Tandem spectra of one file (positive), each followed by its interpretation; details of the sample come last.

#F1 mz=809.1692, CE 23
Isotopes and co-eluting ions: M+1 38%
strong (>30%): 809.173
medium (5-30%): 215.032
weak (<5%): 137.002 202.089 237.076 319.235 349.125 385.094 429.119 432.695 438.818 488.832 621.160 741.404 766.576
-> Best ion formula, uncertain: C40H34NaO17+. This ion alone may not settle the call. RT 1.9 min.

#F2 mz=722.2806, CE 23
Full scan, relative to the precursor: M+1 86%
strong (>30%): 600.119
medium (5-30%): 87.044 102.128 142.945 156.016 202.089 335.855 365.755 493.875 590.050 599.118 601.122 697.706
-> Not annotated. RT 2.4 min.

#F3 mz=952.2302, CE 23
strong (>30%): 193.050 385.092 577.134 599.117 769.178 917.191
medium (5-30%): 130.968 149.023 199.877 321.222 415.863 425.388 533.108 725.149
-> Best ion formula, uncertain: C48H42NO20+. (p = 0.76). RT 2.2 min.
Peaks: m/z 149.023 C8H5O3+; m/z 193.050 C10H9O4+; m/z 385.092 C20H17O8+; m/z 533.108 C28H21O11+; m/z 577.134 C30H25O12+; m/z 599.117 C32H23O12+; m/z 725.149 C38H29O15+; m/z 917.191 C48H37O19+ (loss of H2O + NH3)

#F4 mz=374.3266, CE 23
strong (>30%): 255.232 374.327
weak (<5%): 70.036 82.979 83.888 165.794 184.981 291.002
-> Best ion formula, uncertain: C21H44NO4+. (p = 0.74). RT 2.7 min.
Peaks: m/z 255.232 C16H31O2+; m/z 374.327 precursor

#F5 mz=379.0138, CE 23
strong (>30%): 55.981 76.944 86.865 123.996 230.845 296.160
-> Likely inorganic or metal-containing ion. (p = 0.65). RT 0.6 min.

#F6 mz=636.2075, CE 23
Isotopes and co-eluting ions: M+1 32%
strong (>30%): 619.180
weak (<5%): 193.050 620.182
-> Precursor loses NH3 to 619.180. Formula candidates: C33H34NO12+ (score 0.71, explains 64%). The first would be C33H30O12 as [M+NH4]+. Under C33H34NO12+: fragment formulas: 619.180 C33H31O12+, 193.050 C10H9O4+. RT 2.8 min.

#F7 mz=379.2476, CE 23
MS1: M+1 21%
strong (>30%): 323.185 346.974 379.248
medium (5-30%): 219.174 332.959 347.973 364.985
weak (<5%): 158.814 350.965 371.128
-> Best ion formula, uncertain: C22H35O5+. This ion alone may not settle the call. RT 2.1 min.

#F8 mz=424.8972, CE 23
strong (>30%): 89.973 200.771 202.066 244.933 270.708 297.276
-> Likely inorganic or metal-containing ion. (p = 0.65) The spectrum may be mixed. RT 1.0 min.

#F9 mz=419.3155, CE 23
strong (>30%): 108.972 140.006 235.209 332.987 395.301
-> Best ion formula, uncertain: C26H43O4+. Some main peaks are unassigned, so the spectrum may be mixed. The spectrum may be mixed. RT 1.2 min.

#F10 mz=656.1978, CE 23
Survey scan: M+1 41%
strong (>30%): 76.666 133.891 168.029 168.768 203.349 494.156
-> Best ion formula, uncertain: C32H34NO14+. Some main peaks are unassigned, so the spectrum may be mixed. RT 1.7 min.

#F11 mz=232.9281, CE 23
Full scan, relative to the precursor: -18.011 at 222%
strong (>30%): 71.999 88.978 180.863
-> Best ion formula, uncertain: C5H3ClNaO5S+. This ion alone may not settle the call. RT 0.1 min.

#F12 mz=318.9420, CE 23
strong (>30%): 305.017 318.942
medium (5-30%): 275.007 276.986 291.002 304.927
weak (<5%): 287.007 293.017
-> Likely inorganic or metal-containing ion. This scan alone may not settle the call. (p = 0.78) The spectrum may be mixed. RT 1.7 min.

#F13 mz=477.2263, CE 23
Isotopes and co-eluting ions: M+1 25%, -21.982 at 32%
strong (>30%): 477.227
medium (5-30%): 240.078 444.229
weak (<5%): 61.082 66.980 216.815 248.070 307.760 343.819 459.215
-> Precursor loses H2O to 459.215. Formula candidates: C28H30N4NaO2+ (score 0.21, explains 61%). RT 1.8 min.

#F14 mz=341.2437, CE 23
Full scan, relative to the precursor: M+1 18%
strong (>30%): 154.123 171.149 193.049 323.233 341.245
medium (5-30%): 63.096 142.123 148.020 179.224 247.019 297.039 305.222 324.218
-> Best ion formula, uncertain: C18H33N2O4+. (p = 0.73). RT 1.7 min.
Peaks: m/z 142.123 C8H16NO+; m/z 154.123 C9H16NO+; m/z 171.149 C9H19N2O+; m/z 305.222 C18H29N2O2+ (loss of 2 H2O); m/z 323.233 C18H31N2O3+ (loss of H2O); m/z 341.245 precursor

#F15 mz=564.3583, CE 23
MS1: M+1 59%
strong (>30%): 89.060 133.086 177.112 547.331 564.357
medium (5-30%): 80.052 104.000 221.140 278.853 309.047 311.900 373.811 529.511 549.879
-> Precursor loses NH3 to 547.331. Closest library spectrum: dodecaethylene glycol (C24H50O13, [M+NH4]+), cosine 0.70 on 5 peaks; too weak to name it. RT 1.5 min.

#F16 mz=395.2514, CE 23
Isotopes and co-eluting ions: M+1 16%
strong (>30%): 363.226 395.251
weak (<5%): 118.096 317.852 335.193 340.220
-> Best ion formula, uncertain: C19H36N2NaO5+. (p = 0.62). RT 1.6 min.
Peaks: m/z 335.193 C16H28N2NaO4+ (loss of C3H8O); m/z 363.226 C18H32N2NaO4+ (loss of CH4O); m/z 395.251 precursor

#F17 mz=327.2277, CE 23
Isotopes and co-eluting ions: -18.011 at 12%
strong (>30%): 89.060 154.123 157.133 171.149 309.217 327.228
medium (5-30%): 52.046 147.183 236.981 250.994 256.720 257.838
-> Best ion formula, uncertain: C17H31N2O4+. (p = 0.51). RT 1.7 min.
Peaks: m/z 154.123 C9H16NO+; m/z 157.133 C8H17N2O+; m/z 171.149 C9H19N2O+; m/z 309.217 C17H29N2O3+ (loss of H2O); m/z 327.228 precursor

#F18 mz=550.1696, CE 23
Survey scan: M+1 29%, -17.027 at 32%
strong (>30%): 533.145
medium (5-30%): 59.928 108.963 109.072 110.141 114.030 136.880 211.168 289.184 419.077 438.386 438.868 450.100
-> No confident match or formula. RT 2.6 min.

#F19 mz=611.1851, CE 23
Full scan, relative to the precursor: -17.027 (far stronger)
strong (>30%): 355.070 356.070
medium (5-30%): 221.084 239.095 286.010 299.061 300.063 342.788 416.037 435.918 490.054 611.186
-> Best ion formula, uncertain: C30H31N2O12+. This ion alone may not settle the call. (p = 0.60). RT 2.8 min.
Peaks: m/z 221.084 C15H11NO+•; m/z 300.063 C16H12O6+•; m/z 356.070 C10H16N2O12+•; m/z 611.186 precursor

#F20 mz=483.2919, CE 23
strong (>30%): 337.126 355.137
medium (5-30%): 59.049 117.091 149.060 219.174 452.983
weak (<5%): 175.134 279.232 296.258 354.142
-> Not annotated. RT 2.0 min.

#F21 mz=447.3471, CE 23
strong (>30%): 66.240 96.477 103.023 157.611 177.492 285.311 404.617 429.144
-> Best ion formula, uncertain: C28H47O4+. Some main peaks are unassigned, so the spectrum may be mixed. RT 0.5 min.

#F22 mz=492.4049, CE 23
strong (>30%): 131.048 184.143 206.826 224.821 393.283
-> Best ion formula, uncertain: C30H54NO4+. This scan alone may not settle the call. Some main peaks are unassigned, so the spectrum may be mixed. The spectrum may be mixed. RT 0.9 min.

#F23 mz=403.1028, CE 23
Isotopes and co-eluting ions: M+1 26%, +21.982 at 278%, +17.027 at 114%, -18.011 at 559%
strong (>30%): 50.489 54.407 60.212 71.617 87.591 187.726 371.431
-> Best ion formula, uncertain: C20H19O9+. This ion alone may not settle the call. Some main peaks are unassigned, so the spectrum may be mixed. RT 1.6 min.

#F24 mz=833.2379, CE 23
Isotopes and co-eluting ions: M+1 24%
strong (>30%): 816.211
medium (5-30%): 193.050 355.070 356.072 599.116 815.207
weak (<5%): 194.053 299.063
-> Likely siloxane background ion. This scan alone may not settle the call. (p = 0.93). RT 2.8 min.

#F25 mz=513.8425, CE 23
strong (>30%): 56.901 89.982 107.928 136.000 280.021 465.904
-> Likely inorganic or metal-containing ion. (p = 0.65). RT 1.0 min.

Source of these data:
Species: Homo sapiens
Acquired on: Thermo Orbitrap Exploris 240
Sample: time: 24 hours post infection; treatment: mock infection; strain: HFF-hTERT fibroblasts; material: cultured fibroblast cells; infection status: Uninfected; chromatography: Reversed phase; Phenomenex Kinetex C18 (100 x 2.1mm,2.6um)
Title: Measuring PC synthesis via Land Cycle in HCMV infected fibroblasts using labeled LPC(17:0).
